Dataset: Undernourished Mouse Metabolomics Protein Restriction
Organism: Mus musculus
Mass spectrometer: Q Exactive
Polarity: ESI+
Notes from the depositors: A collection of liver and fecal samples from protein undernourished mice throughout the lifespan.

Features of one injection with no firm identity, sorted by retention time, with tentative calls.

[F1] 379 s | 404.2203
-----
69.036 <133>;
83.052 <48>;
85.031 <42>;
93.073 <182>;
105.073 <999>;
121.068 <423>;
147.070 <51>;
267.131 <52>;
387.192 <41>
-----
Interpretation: Formula candidates: C18H34N3O5S+ (33% of fragment height).

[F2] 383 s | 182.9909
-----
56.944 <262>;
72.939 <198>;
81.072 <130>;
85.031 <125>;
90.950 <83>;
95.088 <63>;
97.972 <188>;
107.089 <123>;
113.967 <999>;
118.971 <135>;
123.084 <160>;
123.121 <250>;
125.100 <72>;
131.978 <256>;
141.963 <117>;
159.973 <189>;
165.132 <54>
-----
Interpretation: Likely inorganic or metal-containing ion. (p = 0.80)

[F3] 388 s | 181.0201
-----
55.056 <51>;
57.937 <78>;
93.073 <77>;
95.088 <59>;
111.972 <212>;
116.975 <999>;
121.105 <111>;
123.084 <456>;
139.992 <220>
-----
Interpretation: Likely inorganic or metal-containing ion. (p = 0.80)

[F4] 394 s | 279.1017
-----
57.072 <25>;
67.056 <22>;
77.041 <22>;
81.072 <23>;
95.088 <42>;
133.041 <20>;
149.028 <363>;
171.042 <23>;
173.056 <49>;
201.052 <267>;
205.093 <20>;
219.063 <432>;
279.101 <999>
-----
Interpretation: Tentative composition C10H19N2O5S+. The call may need more than this one scan.

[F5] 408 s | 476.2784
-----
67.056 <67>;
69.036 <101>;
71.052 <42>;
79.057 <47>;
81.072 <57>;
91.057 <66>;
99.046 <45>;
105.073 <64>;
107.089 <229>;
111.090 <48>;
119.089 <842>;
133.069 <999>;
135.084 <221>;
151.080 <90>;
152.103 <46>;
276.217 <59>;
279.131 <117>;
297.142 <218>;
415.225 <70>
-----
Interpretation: Tentative composition C23H43NO7P+. A better scan would help confirm this. Much of the strong signal is not assigned to this ion.

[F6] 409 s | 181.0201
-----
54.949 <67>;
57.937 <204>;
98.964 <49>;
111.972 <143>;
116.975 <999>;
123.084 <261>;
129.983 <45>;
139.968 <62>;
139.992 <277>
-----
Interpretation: Likely inorganic or metal-containing ion. (p = 0.80)

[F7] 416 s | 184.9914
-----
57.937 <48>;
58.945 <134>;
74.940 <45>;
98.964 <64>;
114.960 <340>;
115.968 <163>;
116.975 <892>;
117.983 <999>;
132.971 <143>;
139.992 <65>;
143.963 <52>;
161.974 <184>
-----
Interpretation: Likely inorganic or metal-containing ion. (p = 0.80)

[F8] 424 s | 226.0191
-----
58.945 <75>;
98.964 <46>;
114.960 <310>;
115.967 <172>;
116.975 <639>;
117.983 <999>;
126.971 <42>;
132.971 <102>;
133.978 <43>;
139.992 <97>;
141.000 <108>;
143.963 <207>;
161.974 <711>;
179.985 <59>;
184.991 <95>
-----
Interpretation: Likely inorganic or metal-containing ion. (p = 0.80)

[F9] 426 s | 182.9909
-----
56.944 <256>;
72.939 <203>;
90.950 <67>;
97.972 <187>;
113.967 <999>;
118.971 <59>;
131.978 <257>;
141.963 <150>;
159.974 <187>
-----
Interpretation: Likely inorganic or metal-containing ion. (p = 0.80)

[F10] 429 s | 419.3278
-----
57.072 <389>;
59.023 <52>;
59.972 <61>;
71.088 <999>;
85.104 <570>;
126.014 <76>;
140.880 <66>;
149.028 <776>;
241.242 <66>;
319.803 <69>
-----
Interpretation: Tentative composition C28H44NaO+. This ion alone may not settle the call. Much of the strong signal is not assigned to this ion.

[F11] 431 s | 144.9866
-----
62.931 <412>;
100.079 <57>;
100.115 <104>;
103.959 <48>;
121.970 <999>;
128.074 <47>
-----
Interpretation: Likely inorganic or metal-containing ion. (p = 0.80)

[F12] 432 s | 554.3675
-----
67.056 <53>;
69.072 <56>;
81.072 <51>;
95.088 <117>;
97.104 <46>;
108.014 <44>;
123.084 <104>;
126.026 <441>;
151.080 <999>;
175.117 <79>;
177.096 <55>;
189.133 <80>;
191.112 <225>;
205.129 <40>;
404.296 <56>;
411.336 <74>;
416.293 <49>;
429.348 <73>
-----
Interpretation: Tentative composition C28H53NNaO8+. This ion alone may not settle the call.

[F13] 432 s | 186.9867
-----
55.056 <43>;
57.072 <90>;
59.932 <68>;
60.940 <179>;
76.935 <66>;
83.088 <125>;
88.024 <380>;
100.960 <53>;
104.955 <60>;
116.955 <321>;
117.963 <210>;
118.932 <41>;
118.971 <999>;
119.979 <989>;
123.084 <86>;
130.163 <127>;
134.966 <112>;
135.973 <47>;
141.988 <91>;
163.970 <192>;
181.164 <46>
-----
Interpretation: Likely inorganic or metal-containing ion. (p = 0.80)

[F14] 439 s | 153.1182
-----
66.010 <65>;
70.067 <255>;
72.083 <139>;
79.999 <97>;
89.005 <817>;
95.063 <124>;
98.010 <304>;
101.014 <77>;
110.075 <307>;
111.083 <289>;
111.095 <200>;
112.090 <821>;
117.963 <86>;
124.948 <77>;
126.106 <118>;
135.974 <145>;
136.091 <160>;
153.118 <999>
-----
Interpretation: Precursor loses NH3 to 136.091, HCN to 126.106.

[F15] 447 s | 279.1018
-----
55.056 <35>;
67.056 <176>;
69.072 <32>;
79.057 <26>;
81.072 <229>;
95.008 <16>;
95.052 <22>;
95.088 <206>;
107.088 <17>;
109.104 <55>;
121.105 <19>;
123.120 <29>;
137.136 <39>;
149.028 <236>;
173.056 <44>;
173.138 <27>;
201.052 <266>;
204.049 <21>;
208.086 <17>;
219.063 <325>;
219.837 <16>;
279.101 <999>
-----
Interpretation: Tentative composition C18H15O3+. A better scan would help confirm this. Much of the strong signal is not assigned to this ion.

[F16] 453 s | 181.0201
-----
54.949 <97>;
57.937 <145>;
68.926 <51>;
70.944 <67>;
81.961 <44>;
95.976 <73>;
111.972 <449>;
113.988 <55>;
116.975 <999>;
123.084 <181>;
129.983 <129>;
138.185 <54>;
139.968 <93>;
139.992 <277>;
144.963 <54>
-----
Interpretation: Likely inorganic or metal-containing ion. (p = 0.80)

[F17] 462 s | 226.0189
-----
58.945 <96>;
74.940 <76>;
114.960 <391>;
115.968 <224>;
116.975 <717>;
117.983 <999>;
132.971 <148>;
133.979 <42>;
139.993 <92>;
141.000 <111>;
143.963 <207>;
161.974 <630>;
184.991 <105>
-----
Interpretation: Likely inorganic or metal-containing ion. (p = 0.80)

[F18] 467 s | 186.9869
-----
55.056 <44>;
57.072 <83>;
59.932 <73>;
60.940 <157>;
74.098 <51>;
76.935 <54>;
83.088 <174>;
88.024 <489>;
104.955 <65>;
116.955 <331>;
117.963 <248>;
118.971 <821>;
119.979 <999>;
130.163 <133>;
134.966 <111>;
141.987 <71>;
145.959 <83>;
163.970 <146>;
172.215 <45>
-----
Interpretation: Likely inorganic or metal-containing ion. (p = 0.80)

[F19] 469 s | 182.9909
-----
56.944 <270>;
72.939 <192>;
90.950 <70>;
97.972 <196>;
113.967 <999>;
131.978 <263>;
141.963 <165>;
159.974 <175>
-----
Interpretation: Likely inorganic or metal-containing ion. (p = 0.80)

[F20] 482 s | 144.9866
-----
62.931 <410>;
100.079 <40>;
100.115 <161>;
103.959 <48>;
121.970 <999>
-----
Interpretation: Likely inorganic or metal-containing ion. (p = 0.80)

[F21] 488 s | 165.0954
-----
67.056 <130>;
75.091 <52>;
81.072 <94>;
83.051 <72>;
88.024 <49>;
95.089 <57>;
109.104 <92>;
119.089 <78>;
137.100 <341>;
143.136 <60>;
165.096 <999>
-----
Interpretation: Precursor loses CO to 137.100, CH2O2 to 119.089.

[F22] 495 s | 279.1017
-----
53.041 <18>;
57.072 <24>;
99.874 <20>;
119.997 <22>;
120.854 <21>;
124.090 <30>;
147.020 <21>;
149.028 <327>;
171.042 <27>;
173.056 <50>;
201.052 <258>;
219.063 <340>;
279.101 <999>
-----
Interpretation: Tentative composition C18H15O3+. A better scan would help confirm this.
